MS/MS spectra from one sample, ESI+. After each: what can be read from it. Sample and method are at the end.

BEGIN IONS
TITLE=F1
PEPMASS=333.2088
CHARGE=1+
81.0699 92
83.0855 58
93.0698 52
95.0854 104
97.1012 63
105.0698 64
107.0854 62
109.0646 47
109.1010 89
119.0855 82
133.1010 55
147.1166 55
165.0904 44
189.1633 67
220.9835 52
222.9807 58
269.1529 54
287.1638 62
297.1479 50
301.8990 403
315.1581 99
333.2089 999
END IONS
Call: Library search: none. No confident formula. Fragments with one fitting formula: 147.1166 C11H15+, 119.0855 C9H11+, 109.1010 C8H13+, 109.0646 C7H9O+, 107.0854 C8H11+, 105.0698 C8H9+, 97.1012 C7H13+, 95.0854 C7H11+, 93.0698 C7H9+, 83.0855 C6H11+, 81.0699 C6H9+. tR 6.2 min.

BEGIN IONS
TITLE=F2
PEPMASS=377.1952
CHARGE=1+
81.0700 368 C6H9+
95.0856 376 C7H11+
107.0854 453 C8H11+
109.0647 343 C7H9O+
109.1011 346 C8H13+
119.0854 356 C9H11+
121.1010 353
123.0803 425 C8H11O+
135.0801 383 C9H11O+
145.1010 508
171.1169 343 C13H15+
173.0962 355 C12H13O+
255.1362 432
269.1530 392 C18H21O2+ (loss of C3H8O4)
297.1479 489 C19H21O3+ (loss of C2H8O3)
315.1584 751 C19H23O4+ (loss of C2H6O2)
333.1691 381 C19H25O5+ (loss of C2H4O)
343.1536 488 C20H23O5+ (loss of CH6O)
343.1885 443
344.1532 366
361.1642 999 C20H25O6+ (loss of CH4)
361.2013 528
END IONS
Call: Tentative composition C21H29O6+. tR 6.5 min.

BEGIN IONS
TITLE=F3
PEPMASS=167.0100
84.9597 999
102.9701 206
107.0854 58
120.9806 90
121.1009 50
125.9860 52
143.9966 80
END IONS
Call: Likely calcium adduct ion: CaC3H8N2O2Na+. tR 6.4 min.

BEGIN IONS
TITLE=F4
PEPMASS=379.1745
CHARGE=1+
95.0489 106 C6H7O+
107.0854 126 C8H11+
109.0647 104 C7H9O+
133.1006 100
143.1176 108
157.1009 94 C12H13+
171.1165 88 C13H15+
185.1321 88 C14H17+ (loss of C6H10O7)
269.1530 101 C18H21O2+ (loss of C2H6O5)
273.1477 97 C17H21O3+ (loss of C3H6O4)
287.1629 118 C18H23O3+ (loss of C2H4O4)
297.1480 131 C19H21O3+ (loss of CH6O4)
315.1579 248 C19H23O4+ (loss of CH2O2 + H2O)
333.1691 144 C19H25O5+ (loss of CH2O2)
343.1530 176 C20H23O5+ (loss of 2 H2O)
343.1906 105
343.2383 87
361.1635 294 C20H25O6+ (loss of H2O)
361.2026 121
361.2476 999
362.1644 126
379.1711 577 C20H27O7+ precursor
END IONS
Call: C20H27O7+; most likely C20H26O7 as [M+H]+. No structure assigned. tR 6.3 min.

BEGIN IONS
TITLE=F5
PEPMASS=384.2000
99.0803 36
115.0751 71 C6H11O2+
117.0908 999 C6H13O2+
175.1326 388 C9H19O3+
233.1743 116 C12H25O4+ (loss of C7H5NO3)
251.1845 40
285.1479 49 C18H21O3+ (loss of CH9NO4)
303.1584 71 C18H23O4+ (loss of CH7NO3)
313.1429 31
321.1693 50 C18H25O5+ (loss of CH5NO2)
331.1535 71 C19H23O5+ (loss of 2 H2O + NH3)
349.1644 111 C19H25O6+ (loss of H2O + NH3)
367.1747 62 C19H27O7+ (loss of NH3)
367.2685 275
END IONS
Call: C19H30NO7+; most likely C19H26O7 as [M+NH4]+. No structure assigned. tR 6.2 min.

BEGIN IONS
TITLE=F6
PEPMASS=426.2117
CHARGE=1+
93.0697 65 C7H9+
107.0856 66 C8H11+
119.0854 70 C9H11+
215.1271 294 C11H19O4+
281.1532 67 C19H21O2+ (loss of C2H11NO6)
299.1632 105 C19H23O3+ (loss of C2H9NO5)
309.1480 65 C20H21O3+ (loss of CH11NO5)
313.1431 60 C19H21O4+ (loss of C2H11NO4)
317.1744 65 C19H25O4+ (loss of C2H7NO4)
327.1583 136 C20H23O4+ (loss of CH9NO4)
327.1959 60
331.1537 66 C19H23O5+ (loss of C2H9NO3)
345.1694 210 C20H25O5+ (loss of CH7NO3)
355.1548 77 C21H23O5+ (loss of H9NO3)
355.1854 61
363.1817 93
373.1624 210 C21H25O6+ (loss of 2 H2O + NH3)
373.2024 88
391.1744 273 C21H27O7+ (loss of H2O + NH3)
391.2144 76
408.2298 999
409.1873 167
END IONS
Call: C21H32NO8+; most likely C21H28O8 as [M+NH4]+. No structure assigned. tR 6.3 min.

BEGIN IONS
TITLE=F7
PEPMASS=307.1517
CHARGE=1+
95.0854 63 C7H11+
107.0854 65 C8H11+
109.0647 71 C7H9O+ (loss of C8H15NaO4)
119.0851 61 C9H11+ (loss of C6H13NaO5)
133.1007 52
135.0803 64 C9H11O+ (loss of C6H13NaO4)
145.1009 73
151.0748 49 C9H11O2+ (loss of C6H13NaO3)
155.1061 67 C9H15O2+ (loss of C6H9NaO3)
157.1010 50 C12H13+ (loss of C3H11NaO5)
171.1167 60 C13H15+ (loss of C2H9NaO5)
177.0892 70 C9H14NaO2+ (loss of C6H10O3)
201.1267 59 C14H17O+ (loss of CH7NaO4)
213.1268 59 C15H17O+ (loss of H7NaO4)
243.1377 79
249.1090 51 C12H18NaO4+ (loss of C3H6O)
261.1480 90
271.1321 54
271.1687 93
289.1429 127
289.1803 147
307.1511 999 C15H24NaO5+ precursor
END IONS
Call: Tentative composition C15H24NaO5+. This scan alone may not settle the call. tR 6.3 min.

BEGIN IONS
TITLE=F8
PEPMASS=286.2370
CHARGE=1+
84.0809 56 C5H10N+
85.0648 151 C5H9O+
86.0600 999 C4H8NO+
95.0853 46 C7H11+ (loss of C9H21NO3)
107.0854 44 C8H11+ (loss of C8H21NO3)
118.0861 628 C5H12NO2+ (loss of C11H20O)
130.0858 44 C6H12NO2+ (loss of C10H20O)
154.1223 88 C9H16NO+ (loss of C7H16O2)
186.1486 440 C10H20NO2+ (loss of C6H12O)
187.1122 46
191.1059 58
205.1216 71
205.1597 50
209.1171 62
223.1324 99
233.1179 61
233.1540 85
251.1278 182
251.1647 92
254.2108 117 C15H28NO2+ (loss of CH4O)
269.1377 149
286.2390 166 C16H32NO3+ precursor
END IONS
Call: C16H32NO3+; most likely C16H31NO3 as [M+H]+. No structure assigned. tR 6.1 min.

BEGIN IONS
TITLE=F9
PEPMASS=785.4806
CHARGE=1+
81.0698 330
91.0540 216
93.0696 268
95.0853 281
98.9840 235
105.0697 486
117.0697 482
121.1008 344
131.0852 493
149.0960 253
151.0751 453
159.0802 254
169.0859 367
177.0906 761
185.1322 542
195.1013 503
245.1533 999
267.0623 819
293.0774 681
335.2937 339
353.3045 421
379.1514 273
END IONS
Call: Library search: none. No confident formula. Fragments with one fitting formula: 169.0859 C9H13O3+, 149.0960 C10H13O+, 131.0852 C10H11+, 117.0697 C9H9+, 105.0697 C8H9+, 95.0853 C7H11+, 93.0696 C7H9+, 91.0540 C7H7+, 81.0698 C6H9+. Commonly read as 91.0540 (benzyl or tropylium), though other structures fit. tR 6.7 min.

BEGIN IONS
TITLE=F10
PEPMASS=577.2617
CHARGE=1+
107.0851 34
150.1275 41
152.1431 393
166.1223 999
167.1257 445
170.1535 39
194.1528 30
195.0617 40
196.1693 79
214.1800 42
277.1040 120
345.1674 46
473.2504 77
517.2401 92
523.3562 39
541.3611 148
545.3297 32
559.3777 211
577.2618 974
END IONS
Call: Tentative composition C28H42NaO11+. This scan alone may not settle the call. tR 6.6 min.

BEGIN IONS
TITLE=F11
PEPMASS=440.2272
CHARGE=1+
93.0697 216 C7H9+
95.0490 201 C6H7O+
107.0851 365 C8H11+
109.1008 214 C8H13+
119.0851 275 C9H11+
131.0854 208 C10H11+
145.1012 259
295.1679 221 C20H23O2+ (loss of C2H11NO6)
313.1785 398 C20H25O3+ (loss of C2H9NO5)
331.1902 242 C20H27O4+ (loss of C2H7NO4)
341.1737 443 C21H25O4+ (loss of CH9NO4)
359.1470 241 C20H23O6+ (loss of C2H11NO2)
359.1853 678 C21H27O5+ (loss of CH7NO3)
369.1681 415 C22H25O5+ (loss of H9NO3)
369.2075 262
377.1564 215
377.1974 319
387.1790 850 C22H27O6+ (loss of 2 H2O + NH3)
387.2184 245
405.1503 304
405.1930 999
423.2066 452
END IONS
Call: C22H34NO8+; most likely C22H30O8 as [M+NH4]+. No structure assigned. tR 6.7 min.

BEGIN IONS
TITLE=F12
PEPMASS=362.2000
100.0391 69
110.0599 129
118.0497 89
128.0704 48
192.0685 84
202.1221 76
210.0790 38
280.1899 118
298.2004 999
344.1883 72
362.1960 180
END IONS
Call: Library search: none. Candidate ion formulas, none certain: C17H32NO5S+ (89% of fragment height). Fragments with one fitting formula: 118.0497 C4H8NO3+, 110.0599 C6H8NO+, 100.0391 C4H6NO2+. tR 6.1 min.

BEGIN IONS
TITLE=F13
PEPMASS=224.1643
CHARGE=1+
93.0695 21
108.0888 21
113.9635 77
121.1009 22
131.9741 38
136.0751 32 C8H10NO+ (loss of C5H12O)
141.9581 111
146.1048 22
150.0905 42 C9H12NO+ (loss of C4H10O)
152.1065 41 C9H14NO+ (loss of C4H8O)
154.0861 30 C8H12NO2+ (loss of C5H10)
159.9688 111
163.0987 23
164.1059 243 C10H14NO+ (loss of C3H8O)
165.0909 24
178.1221 52 C11H16NO+ (loss of C2H6O)
180.1377 23
182.9844 25
206.1227 75
206.1534 617 C13H20NO+ (loss of H2O)
207.1374 34 C13H19O2+ (loss of NH3)
224.1640 999 C13H22NO2+ precursor
END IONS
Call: C13H22NO2+; most likely C13H21NO2 as [M+H]+. No structure assigned. tR 6.7 min.

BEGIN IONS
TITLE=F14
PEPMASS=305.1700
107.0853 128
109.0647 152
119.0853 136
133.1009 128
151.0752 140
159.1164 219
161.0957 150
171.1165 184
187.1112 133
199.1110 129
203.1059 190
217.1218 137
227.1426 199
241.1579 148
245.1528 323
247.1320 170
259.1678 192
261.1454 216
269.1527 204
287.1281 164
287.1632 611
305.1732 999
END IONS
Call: Likely calcium adduct ion: CaC13H31NO2S+. tR 6.6 min.

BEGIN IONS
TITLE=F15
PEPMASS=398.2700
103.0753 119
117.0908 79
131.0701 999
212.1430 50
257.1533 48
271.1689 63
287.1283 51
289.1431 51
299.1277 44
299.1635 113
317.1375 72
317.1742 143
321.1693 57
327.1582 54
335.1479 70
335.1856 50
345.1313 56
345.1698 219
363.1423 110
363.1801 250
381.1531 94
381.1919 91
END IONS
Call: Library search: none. No confident formula. Fragments with one fitting formula: 131.0701 C6H11O3+, 117.0908 C6H13O2+, 103.0753 C5H11O2+. tR 6.4 min.

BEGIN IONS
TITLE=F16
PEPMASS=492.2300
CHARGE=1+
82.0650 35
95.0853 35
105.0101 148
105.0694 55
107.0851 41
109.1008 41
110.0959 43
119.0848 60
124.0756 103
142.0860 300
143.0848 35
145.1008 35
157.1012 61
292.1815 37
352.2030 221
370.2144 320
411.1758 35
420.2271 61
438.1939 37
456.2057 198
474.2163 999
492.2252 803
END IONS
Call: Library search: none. No confident formula. Fragments with one fitting formula: 157.1012 C12H13+, 142.0860 C7H12NO2+, 124.0756 C7H10NO+, 119.0848 C9H11+, 105.0694 C8H9+. tR 6.5 min.

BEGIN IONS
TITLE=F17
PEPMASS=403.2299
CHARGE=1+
95.0851 22
107.0852 20
113.0957 20
119.0858 24
121.1012 26
161.0958 19
211.1323 32 C12H19O3+ (loss of C6H17NaO5)
331.2083 633 C15H32NaO6+ (loss of C3H4O2)
385.1603 26
385.2061 27
403.2274 999 C18H36NaO8+ precursor
END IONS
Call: C18H36NaO8+; most likely C18H36O8 as [M+Na]+. No structure assigned. Likely class: Carboxylic acids and derivatives. tR 6.4 min.
Candidates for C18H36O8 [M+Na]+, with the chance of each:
CCC(C)COCCOCCOCCOCCOCCOCCC(=O)O: 27%
CCCCCOCCOCCOCCOCCOCCOCCC(=O)O: 22%
CC(O)COC(C)COC(C)COC(C)COC(C)COCCC(=O)O: 5%
none of these: 46%

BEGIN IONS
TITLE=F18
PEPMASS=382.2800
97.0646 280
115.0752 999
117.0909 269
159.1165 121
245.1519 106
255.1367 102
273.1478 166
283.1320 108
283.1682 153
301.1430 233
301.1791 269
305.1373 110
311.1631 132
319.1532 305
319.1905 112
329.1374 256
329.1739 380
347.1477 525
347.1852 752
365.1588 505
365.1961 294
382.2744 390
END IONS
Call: C18H40NO7+; most likely C18H36O7 as [M+NH4]+. No structure assigned. Some main peaks are unassigned, so the spectrum may be mixed. tR 6.4 min.

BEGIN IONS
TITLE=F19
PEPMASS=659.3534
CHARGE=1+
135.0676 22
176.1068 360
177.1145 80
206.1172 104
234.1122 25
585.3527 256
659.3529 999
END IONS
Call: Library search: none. Candidate ion formulas, none certain: C35H51N2O10+ (100% of fragment height). Precursor loses C2H2O3 to 585.3527. tR 6.1 min.

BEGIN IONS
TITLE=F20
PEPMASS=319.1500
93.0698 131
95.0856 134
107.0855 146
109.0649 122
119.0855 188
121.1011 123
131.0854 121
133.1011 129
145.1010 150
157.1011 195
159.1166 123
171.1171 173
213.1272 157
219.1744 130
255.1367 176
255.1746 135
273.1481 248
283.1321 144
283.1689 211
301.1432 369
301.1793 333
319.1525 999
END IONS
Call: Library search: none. No confident formula. Fragments with one fitting formula: 159.1166 C12H15+, 157.1011 C12H13+, 131.0854 C10H11+, 119.0855 C9H11+, 109.0649 C7H9O+, 107.0855 C8H11+, 95.0856 C7H11+, 93.0698 C7H9+. tR 6.3 min.

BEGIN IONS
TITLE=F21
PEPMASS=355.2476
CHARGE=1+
91.0541 289 C7H7+
93.0698 171 C7H9+
95.0490 797 C6H7O+
105.0697 65 C8H9+
107.0854 71 C8H11+
109.1010 97 C8H13+
119.0852 100 C9H11+
121.1009 146
127.1115 617 C8H15O+
131.0852 220 C10H11+
135.1165 121 C10H15+
137.0958 110 C9H13O+
145.1009 88
149.0958 106 C10H13O+
153.1270 76 C10H17O+
155.1063 386 C9H15O2+
163.1115 95 C11H15O+ (loss of C9H20O4)
181.1219 999 C11H17O2+ (loss of C9H18O3)
197.1324 90
199.1322 163 C11H19O3+ (loss of C9H16O2)
215.1426 132
301.2148 94 C20H29O2+ (loss of 3 H2O)
END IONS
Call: Tentative composition C20H35O5+. tR 6.6 min.

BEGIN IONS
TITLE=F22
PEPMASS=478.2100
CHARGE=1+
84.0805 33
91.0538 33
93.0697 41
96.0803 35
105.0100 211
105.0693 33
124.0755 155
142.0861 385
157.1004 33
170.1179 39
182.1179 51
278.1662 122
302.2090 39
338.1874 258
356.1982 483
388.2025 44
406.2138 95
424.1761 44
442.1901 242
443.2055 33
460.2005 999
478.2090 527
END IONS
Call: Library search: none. Candidate ion formulas, none certain: C23H33N3O6P+ (93% of fragment height); C24H33ClN3O5+ (97% of fragment height). Top candidate: [M+H]+ of C23H32N3O6P. If C23H33N3O6P+: fragment formulas: 460.2005 C23H31N3O5P+, 424.1761 C23H27N3O3P+, 406.2138 C22H33NO4P+, 388.2025 C22H31NO3P+, 338.1874 C18H29NO3P+, 182.1179 C10H16NO2+, 142.0861 C7H12NO2+, 124.0755 C7H10NO+, 93.0697 C7H9+. tR 6.2 min.
